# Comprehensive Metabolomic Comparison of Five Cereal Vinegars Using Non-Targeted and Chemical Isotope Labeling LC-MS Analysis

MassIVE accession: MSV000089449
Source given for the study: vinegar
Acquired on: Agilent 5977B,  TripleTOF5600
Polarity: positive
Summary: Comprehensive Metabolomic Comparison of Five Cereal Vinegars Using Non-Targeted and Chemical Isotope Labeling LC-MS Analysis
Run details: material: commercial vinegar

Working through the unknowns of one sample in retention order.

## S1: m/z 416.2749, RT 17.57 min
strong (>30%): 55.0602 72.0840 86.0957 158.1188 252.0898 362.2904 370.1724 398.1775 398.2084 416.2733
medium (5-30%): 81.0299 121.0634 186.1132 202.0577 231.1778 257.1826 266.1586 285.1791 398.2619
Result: By mass alone: 158.1188 C8H16NO2+, 86.0957 C5H12N+.

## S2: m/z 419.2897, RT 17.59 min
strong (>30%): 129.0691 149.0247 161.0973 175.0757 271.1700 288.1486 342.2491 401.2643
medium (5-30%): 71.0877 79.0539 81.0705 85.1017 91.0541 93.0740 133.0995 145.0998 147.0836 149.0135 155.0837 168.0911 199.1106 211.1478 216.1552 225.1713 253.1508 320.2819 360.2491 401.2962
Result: Tentative composition C24H39N2O4+.

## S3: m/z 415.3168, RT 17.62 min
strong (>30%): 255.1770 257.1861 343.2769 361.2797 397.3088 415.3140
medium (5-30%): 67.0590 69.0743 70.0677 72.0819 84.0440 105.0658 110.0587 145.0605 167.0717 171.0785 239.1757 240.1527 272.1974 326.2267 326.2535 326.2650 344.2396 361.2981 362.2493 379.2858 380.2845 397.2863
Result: Losses from the precursor: H2O to 397.3088. By mass alone: 145.0605 C5H9N2O3+, 105.0658 C3H9N2O2+, 72.0819 C4H10N+.

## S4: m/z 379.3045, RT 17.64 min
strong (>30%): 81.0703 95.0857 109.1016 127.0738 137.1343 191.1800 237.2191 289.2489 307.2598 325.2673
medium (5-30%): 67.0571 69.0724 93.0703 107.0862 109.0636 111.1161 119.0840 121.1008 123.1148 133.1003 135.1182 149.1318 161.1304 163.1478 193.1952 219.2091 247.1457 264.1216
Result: By mass alone: 135.1182 C10H15+, 111.1161 C8H15+, 109.1016 C8H13+, 107.0862 C8H11+, 95.0857 C7H11+, 93.0703 C7H9+, 81.0703 C6H9+.

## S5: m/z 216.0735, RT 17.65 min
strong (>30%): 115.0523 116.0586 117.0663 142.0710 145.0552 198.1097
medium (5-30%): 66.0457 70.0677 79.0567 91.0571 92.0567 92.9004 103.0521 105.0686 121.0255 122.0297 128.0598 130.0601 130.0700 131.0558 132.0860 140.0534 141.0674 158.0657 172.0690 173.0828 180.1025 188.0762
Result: Tentative composition C13H11O3+. The selected precursor is its M+1 isotope peak.

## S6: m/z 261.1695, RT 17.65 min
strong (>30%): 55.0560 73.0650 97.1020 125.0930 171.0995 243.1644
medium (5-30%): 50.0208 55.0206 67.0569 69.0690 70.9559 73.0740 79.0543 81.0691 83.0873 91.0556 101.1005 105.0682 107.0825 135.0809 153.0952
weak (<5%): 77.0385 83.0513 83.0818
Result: By mass alone: 97.1020 C7H13+, 91.0556 C7H7+, 69.0690 C5H9+.

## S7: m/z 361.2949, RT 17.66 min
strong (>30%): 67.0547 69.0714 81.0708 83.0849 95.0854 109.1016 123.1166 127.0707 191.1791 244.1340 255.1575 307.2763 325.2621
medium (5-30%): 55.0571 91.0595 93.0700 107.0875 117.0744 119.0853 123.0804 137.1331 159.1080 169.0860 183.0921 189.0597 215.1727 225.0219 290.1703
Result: Tentative composition C20H41O5+. A better scan would help confirm this. Some main peaks are unassigned, so the spectrum may be mixed.

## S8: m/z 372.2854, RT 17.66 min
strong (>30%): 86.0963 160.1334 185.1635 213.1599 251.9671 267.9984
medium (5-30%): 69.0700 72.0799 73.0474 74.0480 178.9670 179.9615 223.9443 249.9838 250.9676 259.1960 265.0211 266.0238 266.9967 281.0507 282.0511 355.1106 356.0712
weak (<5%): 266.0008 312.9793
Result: Likely formula C19H37N3O4 ([M+H]+, ion C19H38N3O4+).

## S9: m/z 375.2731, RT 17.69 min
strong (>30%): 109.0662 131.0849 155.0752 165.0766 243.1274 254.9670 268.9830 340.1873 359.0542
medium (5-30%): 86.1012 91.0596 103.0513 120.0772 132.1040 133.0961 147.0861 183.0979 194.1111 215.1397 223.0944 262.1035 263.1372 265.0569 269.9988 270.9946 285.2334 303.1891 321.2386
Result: By mass alone: 109.0662 C7H9O+.

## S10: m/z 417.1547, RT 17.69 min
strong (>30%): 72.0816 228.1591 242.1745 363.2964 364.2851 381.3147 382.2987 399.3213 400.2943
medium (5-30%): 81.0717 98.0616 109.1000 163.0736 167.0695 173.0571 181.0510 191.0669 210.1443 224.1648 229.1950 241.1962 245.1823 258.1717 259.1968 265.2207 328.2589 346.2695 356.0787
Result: By mass alone: 72.0816 C4H10N+.

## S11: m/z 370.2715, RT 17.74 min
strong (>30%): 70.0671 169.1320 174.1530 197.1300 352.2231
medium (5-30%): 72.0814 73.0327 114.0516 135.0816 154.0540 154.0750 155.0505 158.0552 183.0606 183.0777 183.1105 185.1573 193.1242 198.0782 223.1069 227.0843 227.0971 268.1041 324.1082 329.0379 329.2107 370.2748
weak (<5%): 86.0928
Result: By mass alone: 135.0816 C9H11O+, 72.0814 C4H10N+.

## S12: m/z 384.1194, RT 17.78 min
strong (>30%): 181.0763 [C12H9N2+] 209.0717 [C13H9N2O+] 237.0632 [C11H11NO5+•]
medium (5-30%): 107.0482 127.0512 [C5H7N2O2+] 154.0563 154.0699 223.0850 [C11H13NO4+•] 227.0798 [C10H13NO5+•] 244.0982 [C14H14NO3+] 260.1993
Result: Likely formula C19H17N3O6 ([M+H]+, ion C19H18N3O6+). Class: Carboxylic acids and derivatives.
Chance of each structure for C19H17N3O6 [M+H]+: CC(=O)c1nc(C(=O)NC(CCC(=O)O)C(=O)O)cc2c1[nH]c1ccccc12 48%; not listed 52%

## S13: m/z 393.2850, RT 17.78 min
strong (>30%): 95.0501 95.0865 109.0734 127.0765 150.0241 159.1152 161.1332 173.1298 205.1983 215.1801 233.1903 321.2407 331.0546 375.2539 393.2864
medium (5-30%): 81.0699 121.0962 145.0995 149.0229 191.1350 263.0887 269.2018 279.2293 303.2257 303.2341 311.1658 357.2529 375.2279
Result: By mass alone: 161.1332 C12H17+, 127.0765 C7H11O2+, 95.0865 C7H11+, 95.0501 C6H7O+, 81.0699 C6H9+.

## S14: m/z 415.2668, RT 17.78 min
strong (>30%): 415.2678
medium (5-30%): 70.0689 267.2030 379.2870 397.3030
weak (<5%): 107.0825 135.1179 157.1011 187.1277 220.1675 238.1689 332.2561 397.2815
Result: By mass alone: 157.1011 C12H13+, 135.1179 C10H15+.

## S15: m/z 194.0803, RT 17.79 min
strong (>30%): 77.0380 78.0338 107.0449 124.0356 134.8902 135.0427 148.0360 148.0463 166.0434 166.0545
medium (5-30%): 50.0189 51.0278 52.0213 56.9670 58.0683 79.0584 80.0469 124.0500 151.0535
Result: Tentative composition C10H12NO3+. This spectrum alone may not be enough to confirm it. Some main peaks are unassigned, so the spectrum may be mixed.

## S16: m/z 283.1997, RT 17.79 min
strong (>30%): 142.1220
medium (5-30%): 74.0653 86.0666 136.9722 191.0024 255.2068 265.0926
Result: Candidate ion formulas, none certain: C15H27N2O3+, score 0.14.

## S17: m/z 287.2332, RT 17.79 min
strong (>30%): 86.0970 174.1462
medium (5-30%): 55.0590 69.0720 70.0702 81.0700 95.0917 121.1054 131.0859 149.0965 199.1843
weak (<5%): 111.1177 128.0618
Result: By mass alone: 86.0970 C5H12N+, 81.0700 C6H9+.

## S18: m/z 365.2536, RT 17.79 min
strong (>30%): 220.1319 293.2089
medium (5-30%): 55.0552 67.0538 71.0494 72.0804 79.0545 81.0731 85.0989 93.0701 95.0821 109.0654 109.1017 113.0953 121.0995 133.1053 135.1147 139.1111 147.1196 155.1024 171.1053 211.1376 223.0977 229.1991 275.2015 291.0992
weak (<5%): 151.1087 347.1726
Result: Tentative composition C18H37O7+.

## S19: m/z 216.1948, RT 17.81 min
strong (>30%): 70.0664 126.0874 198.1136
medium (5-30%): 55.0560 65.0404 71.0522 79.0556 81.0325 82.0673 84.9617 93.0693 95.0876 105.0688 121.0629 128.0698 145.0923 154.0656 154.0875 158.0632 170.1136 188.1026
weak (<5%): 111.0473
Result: Tentative composition C12H26NO2+. A better scan would help confirm this. Some main peaks are unassigned, so the spectrum may be mixed.
